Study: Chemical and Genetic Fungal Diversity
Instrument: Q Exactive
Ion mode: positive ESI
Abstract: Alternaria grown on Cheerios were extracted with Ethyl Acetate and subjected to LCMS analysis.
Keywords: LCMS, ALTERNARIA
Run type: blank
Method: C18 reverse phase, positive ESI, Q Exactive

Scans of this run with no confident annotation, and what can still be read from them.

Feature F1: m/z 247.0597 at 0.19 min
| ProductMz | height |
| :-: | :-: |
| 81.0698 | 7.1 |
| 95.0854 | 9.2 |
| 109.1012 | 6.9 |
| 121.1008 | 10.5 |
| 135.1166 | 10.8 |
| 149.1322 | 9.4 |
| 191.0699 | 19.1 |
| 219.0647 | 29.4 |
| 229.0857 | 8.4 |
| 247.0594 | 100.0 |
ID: Tentative composition C13H11O5+.

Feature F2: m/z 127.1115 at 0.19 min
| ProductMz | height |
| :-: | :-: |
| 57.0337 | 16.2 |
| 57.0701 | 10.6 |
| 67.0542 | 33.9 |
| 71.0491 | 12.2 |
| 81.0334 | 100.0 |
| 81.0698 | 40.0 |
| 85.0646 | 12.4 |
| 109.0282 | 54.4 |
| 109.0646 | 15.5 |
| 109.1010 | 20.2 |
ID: Likely formula C8H14O ([M+H]+, ion C8H15O+).

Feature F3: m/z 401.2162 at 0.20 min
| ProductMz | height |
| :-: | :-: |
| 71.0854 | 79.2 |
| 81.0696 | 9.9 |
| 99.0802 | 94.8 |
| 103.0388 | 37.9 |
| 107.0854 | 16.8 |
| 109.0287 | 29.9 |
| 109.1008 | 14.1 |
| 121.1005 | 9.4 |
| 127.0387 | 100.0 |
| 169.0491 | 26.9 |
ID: Tentative composition C20H33O8+. A better scan would help confirm this.
Fragment ions: m/z 71.0854 C5H11+; m/z 81.0696 C6H9+; m/z 99.0802 C6H11O+; m/z 103.0388 C4H7O3+; m/z 107.0854 C8H11+; m/z 109.0287 C6H5O2+; m/z 109.1008 C8H13+; m/z 121.1005 C9H13+; m/z 127.0387 C6H7O3+; m/z 169.0491 C8H9O4+

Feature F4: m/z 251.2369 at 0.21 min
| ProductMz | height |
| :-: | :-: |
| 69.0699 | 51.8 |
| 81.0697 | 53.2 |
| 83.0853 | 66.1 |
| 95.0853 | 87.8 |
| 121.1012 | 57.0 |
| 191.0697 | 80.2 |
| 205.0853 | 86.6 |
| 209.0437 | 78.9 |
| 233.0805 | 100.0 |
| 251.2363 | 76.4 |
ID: The ion is C17H31O+.
Fragment ions: m/z 69.0699 C5H9+ loss of C12H22O; m/z 81.0697 C6H9+ loss of C11H22O; m/z 83.0853 C6H11+ loss of C11H20O; m/z 95.0853 C7H11+ loss of C10H20O; m/z 121.1012 C9H13+ loss of C8H18O; m/z 251.2363 C17H31O+ (precursor)

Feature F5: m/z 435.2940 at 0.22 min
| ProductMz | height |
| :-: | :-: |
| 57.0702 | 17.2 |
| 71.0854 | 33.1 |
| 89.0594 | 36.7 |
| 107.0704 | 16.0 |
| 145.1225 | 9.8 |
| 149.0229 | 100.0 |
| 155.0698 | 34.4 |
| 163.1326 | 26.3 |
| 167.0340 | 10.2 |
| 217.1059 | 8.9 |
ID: [M+H]+ of C22H42O8; a weak lead is Bis[2-(2-butoxyethoxy)ethyl] hexandioate, CCCCOCCOCCOC(=O)CCCCC(=O)OCCOCCOCCCC or something close to it.
Ranked candidates for C22H42O8 [M+H]+: 15% Bis[2-(2-butoxyethoxy)ethyl] hexandioate, CCCCOCCOCCOC(=O)CCCCC(=O)OCCOCCOCCCC; 11% bis[2-[2-(2-methylpropoxy)ethoxy]ethyl] hexanedioate, CC(C)COCCOCCOC(=O)CCCCC(=O)OCCOCCOCC(C)C; 7% bis[2-(2-butoxyethoxy)ethyl] 2-propylpropanedioate, CCCCOCCOCCOC(=O)C(CCC)C(=O)OCCOCCOCCCC; 3% bis[2-(2-butoxyethoxy)ethyl] 3-methylpentanedioate, CCCCOCCOCCOC(=O)CC(C)CC(=O)OCCOCCOCCCC; 64% none of these
Fragment ions: m/z 57.0702 C4H9+; m/z 71.0854 C5H11+; m/z 89.0594 C4H9O2+; m/z 107.0704 C4H11O3+; m/z 145.1225 C8H17O2+; m/z 149.0229 C8H5O3+; m/z 155.0698 C8H11O3+; m/z 163.1326 C8H19O3+; m/z 167.0340 C8H7O4+; m/z 217.1059 C10H17O5+

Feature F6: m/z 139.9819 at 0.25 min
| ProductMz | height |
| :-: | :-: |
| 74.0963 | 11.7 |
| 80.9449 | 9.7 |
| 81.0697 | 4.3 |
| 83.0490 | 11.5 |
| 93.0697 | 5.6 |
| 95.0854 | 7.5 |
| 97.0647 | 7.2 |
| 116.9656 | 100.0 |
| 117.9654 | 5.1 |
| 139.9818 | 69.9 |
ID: No confident formula. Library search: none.

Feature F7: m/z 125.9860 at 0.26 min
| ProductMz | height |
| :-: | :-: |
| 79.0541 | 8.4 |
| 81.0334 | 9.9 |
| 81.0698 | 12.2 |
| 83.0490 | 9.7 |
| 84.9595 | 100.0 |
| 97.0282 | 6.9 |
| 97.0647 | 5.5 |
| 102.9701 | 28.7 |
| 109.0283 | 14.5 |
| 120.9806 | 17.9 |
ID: Likely calcium adduct ion: CaC3H4NO2+.

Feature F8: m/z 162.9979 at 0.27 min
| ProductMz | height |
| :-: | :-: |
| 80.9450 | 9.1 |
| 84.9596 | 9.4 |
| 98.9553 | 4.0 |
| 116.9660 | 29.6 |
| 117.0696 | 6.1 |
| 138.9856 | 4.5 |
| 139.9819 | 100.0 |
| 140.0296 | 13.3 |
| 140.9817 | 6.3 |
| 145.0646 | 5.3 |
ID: Reads as inorganic or metal-containing ion. A better scan would help confirm this.

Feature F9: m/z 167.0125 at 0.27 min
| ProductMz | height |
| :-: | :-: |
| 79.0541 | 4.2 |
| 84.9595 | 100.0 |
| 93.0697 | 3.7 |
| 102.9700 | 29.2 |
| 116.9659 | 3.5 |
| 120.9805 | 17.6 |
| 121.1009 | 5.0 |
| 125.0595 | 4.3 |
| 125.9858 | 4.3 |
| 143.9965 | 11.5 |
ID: Reads as inorganic or metal-containing ion.

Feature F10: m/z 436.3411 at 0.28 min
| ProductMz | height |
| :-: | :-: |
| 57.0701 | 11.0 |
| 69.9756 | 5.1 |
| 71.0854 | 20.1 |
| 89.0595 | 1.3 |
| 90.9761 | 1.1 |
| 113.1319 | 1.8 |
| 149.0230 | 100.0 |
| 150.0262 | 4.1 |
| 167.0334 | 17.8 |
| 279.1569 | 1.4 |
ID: Likely formula C26H42O4 ([M+NH4]+, ion C26H46NO4+). Class: Benzene and substituted derivatives.
Ranked candidates for C26H42O4 [M+NH4]+: 11% Dinonyl phthalate, CCCCCCCCCOC(=O)c1ccccc1C(=O)OCCCCCCCCC; 5% Octyl decyl phthalate, CCCCCCCCCCOC(=O)c1ccccc1C(=O)OCCCCCCCC; 4% 1-O-heptyl 2-O-undecyl benzene-1,2-dicarboxylate, CCCCCCCCCCCOC(=O)c1ccccc1C(=O)OCCCCCCC; 3% bis(2-ethylheptyl) benzene-1,2-dicarboxylate, CCCCCC(CC)COC(=O)c1ccccc1C(=O)OCC(CC)CCCCC; 77% none of these
Fragment ions: m/z 57.0701 C4H9+; m/z 71.0854 C5H11+; m/z 149.0230 C8H5O3+; m/z 167.0334 C8H7O4+

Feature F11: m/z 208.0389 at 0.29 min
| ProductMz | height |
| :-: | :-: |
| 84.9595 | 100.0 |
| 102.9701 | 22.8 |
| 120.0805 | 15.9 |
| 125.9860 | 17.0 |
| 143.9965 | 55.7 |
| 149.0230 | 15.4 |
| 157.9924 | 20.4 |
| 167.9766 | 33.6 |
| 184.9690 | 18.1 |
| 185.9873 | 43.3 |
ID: Reads as inorganic or metal-containing ion. A better scan would help confirm this.

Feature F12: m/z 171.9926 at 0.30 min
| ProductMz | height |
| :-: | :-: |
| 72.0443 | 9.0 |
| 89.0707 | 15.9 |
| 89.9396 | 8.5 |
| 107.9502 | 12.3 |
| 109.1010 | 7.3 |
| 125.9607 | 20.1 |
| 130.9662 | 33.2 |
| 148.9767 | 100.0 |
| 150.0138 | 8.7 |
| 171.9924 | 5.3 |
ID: Reads as inorganic or metal-containing ion.

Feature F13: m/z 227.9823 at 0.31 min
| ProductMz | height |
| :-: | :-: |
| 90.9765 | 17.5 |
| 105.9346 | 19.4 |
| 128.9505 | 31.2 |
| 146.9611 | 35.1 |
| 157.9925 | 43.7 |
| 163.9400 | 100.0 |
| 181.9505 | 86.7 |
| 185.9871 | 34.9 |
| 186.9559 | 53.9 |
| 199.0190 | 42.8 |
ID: Likely iron adduct ion: FeC6H8N2O4+.

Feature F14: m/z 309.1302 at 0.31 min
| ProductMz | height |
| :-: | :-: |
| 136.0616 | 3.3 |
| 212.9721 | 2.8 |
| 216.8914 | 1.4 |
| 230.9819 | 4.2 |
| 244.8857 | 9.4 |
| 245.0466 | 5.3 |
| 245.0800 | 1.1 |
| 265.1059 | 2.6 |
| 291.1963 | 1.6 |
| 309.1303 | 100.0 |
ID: The ion is C12H17N6O4+. A better scan would help confirm this.

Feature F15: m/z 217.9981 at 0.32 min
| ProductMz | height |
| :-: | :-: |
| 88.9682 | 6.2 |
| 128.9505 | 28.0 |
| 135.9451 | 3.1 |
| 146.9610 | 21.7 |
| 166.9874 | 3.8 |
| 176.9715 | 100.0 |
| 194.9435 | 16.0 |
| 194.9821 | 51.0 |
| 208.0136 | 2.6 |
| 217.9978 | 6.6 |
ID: Reads as inorganic or metal-containing ion.
